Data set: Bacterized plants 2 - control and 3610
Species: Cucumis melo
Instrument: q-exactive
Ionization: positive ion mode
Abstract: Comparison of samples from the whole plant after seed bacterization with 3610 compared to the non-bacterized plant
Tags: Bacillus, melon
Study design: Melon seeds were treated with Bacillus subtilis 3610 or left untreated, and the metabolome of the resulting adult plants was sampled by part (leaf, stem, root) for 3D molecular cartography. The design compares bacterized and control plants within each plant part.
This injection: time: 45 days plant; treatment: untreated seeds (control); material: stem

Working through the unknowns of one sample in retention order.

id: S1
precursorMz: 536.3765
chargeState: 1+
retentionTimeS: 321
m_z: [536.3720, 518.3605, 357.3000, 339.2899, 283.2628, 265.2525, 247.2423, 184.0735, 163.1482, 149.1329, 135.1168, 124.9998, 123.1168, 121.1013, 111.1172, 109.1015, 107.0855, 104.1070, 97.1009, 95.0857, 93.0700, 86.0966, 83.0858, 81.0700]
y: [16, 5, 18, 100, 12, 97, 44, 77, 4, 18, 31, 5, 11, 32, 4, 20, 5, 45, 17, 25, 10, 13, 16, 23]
By mass alone: 149.1329 C11H17+, 135.1168 C10H15+, 123.1168 C9H15+, 121.1013 C9H13+, 109.1015 C8H13+, 107.0855 C8H11+, 104.1070 C5H14NO+, 97.1009 C7H13+, 95.0857 C7H11+, 93.0700 C7H9+, 86.0966 C5H12N+, 83.0858 C6H11+, 81.0700 C6H9+. Commonly read as 104.1070 (choline), though other structures fit. Ranked ion formulas (unconfirmed): C31H54NO4S+ 0.45; C34H50NO4+ 0.10. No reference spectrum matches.

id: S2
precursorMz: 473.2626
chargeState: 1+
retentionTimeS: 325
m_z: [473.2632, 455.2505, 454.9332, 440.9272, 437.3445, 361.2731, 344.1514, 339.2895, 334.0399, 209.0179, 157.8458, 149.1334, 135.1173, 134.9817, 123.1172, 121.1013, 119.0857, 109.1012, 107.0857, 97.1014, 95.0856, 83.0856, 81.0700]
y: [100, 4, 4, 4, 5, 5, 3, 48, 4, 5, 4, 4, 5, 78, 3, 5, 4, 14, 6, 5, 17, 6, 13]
[M+Na]+ of C22H43O7P; a weak lead is CCCCCCCCC=CCCCCCCCC(=O)OCC(O)COP(=O)(O)OC or something close to it. Likely class: Glycerophospholipids.
Annotated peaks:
  473.2632 C22H43NaO7P+ precursor
  361.2731 C21H38NaO3+
  339.2895 C21H39O3+
  209.0179 C4H11NaO6P+
  149.1334 C11H17+
  135.1173 C10H15+
  134.9817 CH5NaO4P+
  123.1172 C9H15+
  121.1013 C9H13+
  119.0857 C9H11+
  109.1012 C8H13+
  107.0857 C8H11+
  97.1014 C7H13+
  95.0856 C7H11+
  83.0856 C6H11+
  81.0700 C6H9+
Ranked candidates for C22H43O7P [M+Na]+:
  0.51 CCCCCCCCC=CCCCCCCCC(=O)OCC(O)COP(=O)(O)OC
  0.08 CCCCCCCCC=CCCCCCCCC(=O)OC(CO)COP(=O)(O)OC
  0.41 not listed

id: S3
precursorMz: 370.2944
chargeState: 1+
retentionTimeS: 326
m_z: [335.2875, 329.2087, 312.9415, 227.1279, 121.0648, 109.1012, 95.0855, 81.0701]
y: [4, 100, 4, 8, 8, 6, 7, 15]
The ion is C21H40NO4+. A better scan would help confirm this. Some main peaks are unassigned, so the spectrum may be mixed.

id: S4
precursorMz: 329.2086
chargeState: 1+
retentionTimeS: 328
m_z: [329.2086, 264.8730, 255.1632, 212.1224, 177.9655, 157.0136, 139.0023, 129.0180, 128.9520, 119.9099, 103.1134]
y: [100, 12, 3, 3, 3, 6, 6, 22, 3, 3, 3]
The ion is C19H30NaO3+. This ion alone may not settle the call.

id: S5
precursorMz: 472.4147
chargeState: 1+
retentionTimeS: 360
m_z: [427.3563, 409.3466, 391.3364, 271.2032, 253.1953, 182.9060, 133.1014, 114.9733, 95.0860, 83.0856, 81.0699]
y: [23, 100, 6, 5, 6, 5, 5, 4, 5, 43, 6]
Ion formula probably C31H54NO2+.
Annotated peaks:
  427.3563 C29H47O2+ (C2H7N lost)
  409.3466 C29H45O+ (C2H9NO lost)
  391.3364 C29H43+ (C2H11NO2 lost)
  253.1953 C19H25+
  133.1014 C10H13+
  95.0860 C7H11+
  83.0856 C6H11+
  81.0699 C6H9+

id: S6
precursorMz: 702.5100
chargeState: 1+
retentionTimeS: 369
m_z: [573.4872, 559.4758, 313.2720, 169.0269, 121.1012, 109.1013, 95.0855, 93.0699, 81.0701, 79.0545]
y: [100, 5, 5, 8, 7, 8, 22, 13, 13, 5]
[M+NH4]+ of C38H69O8P; a weak lead is CCC=CCC=CCC=CCCCCCCCC(=O)OC(COC(=O)CCCCCCCCCCCCCCC)COP(=O)(O)OC or something close to it. Likely class: Glycerophospholipids.
Annotated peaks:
  573.4872 C37H65O4+
  169.0269 C4H10O5P+
  121.1012 C9H13+
  109.1013 C8H13+
  95.0855 C7H11+
  93.0699 C7H9+
  81.0701 C6H9+
  79.0545 C6H7+
Ranked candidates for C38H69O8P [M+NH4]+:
  0.59 CCC=CCC=CCC=CCCCCCCCC(=O)OC(COC(=O)CCCCCCCCCCCCCCC)COP(=O)(O)OC
  0.04 CCC=CCC=CCC=CCCCCCCCC(=O)OCC(COP(=O)(O)OC)OC(=O)CCCCCCCCCCCCCCC (in silico)
  0.37 not listed

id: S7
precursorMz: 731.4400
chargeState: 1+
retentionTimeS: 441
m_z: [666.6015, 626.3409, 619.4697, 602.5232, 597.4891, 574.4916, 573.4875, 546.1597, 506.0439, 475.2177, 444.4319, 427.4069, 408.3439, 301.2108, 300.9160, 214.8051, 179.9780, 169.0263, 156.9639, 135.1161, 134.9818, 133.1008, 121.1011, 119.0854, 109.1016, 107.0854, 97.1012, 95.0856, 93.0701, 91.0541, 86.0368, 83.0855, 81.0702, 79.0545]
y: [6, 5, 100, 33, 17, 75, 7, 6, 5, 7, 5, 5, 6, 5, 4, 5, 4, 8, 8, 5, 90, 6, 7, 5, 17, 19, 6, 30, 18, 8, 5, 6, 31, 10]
By mass alone: 133.1008 C10H13+, 121.1011 C9H13+, 109.1016 C8H13+, 107.0854 C8H11+, 97.1012 C7H13+, 95.0856 C7H11+, 93.0701 C7H9+, 91.0541 C7H7+, 83.0855 C6H11+, 81.0702 C6H9+, 79.0545 C6H7+. No formula scored well. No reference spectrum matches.

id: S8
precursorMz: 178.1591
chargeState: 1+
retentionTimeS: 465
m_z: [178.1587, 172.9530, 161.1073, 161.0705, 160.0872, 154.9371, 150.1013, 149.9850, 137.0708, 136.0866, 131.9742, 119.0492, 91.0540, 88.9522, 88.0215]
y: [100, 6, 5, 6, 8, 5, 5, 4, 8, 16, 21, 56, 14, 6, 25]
By mass alone: 91.0540 C7H7+. Commonly read as 91.0540 (benzyl or tropylium), though other structures fit. No formula scored well. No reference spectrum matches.
